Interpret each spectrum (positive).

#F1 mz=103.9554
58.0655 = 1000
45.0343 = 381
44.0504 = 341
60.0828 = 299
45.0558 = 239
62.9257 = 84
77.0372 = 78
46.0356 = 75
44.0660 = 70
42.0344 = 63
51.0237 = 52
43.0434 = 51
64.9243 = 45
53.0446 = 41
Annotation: Not annotated. Retention time: 7.9 min. Energy setting: 30.

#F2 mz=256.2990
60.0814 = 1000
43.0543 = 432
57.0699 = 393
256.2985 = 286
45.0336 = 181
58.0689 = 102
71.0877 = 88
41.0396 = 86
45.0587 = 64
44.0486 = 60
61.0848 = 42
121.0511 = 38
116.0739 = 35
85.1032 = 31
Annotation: Candidate ion formulas, none certain: C17H38N+ (score 0.57, explains 41%). Assuming C17H38N+: fragments: 60.0814 C3H10N+, 57.0699 C4H9+, 44.0486 C2H6N+, 43.0543 C3H7+, 41.0396 C3H5+. Retention time: 7.9 min. Energy setting: 30.

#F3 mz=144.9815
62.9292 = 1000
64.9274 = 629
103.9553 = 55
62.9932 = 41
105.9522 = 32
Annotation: Likely inorganic or metal-containing ion. Retention time: 7.9 min. Energy setting: 30.

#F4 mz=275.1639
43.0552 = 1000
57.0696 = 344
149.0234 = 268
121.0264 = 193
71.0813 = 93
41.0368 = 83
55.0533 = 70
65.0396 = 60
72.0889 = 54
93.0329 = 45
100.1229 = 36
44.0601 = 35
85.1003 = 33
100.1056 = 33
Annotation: Tentative composition C17H23O3+. This ion alone may not settle the call. Retention time: 7.8 min. Energy setting: 30.
Peaks:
  149.0234 C8H5O3+ (C9H18 lost)
  93.0329 C6H5O+ (C11H18O2 lost)
  65.0396 C5H5+
  57.0696 C4H9+
  55.0533 C4H7+
  43.0552 C3H7+

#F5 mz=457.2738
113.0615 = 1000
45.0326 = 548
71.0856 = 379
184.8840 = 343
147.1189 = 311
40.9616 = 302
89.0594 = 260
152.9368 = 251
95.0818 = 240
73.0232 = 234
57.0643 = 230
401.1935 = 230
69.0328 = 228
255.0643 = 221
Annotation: Tentative composition C28H38FO4+. Some main peaks are unassigned, so the spectrum may be mixed. Retention time: 7.8 min. Energy setting: 30.

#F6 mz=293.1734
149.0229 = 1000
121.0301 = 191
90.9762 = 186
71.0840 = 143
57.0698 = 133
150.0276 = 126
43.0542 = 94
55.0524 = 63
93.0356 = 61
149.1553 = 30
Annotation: Tentative composition C17H25O4+. This ion alone may not settle the call. Retention time: 7.8 min. Energy setting: 30.
Peaks:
  149.0229 C8H5O3+ (C9H20O lost)
  57.0698 C4H9+
  43.0542 C3H7+

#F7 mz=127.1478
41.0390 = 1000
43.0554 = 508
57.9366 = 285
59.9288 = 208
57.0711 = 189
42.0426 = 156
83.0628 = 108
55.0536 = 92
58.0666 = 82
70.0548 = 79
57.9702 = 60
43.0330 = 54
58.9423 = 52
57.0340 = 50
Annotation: The ion is C9H19+. Retention time: 7.9 min. Energy setting: 30.

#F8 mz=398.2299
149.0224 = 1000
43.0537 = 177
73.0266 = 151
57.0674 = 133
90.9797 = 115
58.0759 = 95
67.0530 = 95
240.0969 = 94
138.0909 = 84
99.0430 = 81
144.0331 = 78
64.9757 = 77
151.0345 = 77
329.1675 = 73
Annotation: The ion is C24H32NO4+. A better scan would help confirm this. Retention time: 8.0 min. Energy setting: 30.

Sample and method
Mass spectrometer: Agilent 6530 QTOF
Method: metabolomics, positive mode, reversed phase C18, Agilent 6530 QTOF
Run type: pooled QC
Sample metadata: material: Blood (serum); chromatography: Reversed phase; Agilent ZORBAX Eclipse Plus C18 (50 x 2.1mm,1.8um)
Dataset: A multi-omic census reveals obesity-associated microRNA miR-let-7 as novel instigator of adipose mitochondrial dysfunction and of intergenerational metabolic decline.
Accession: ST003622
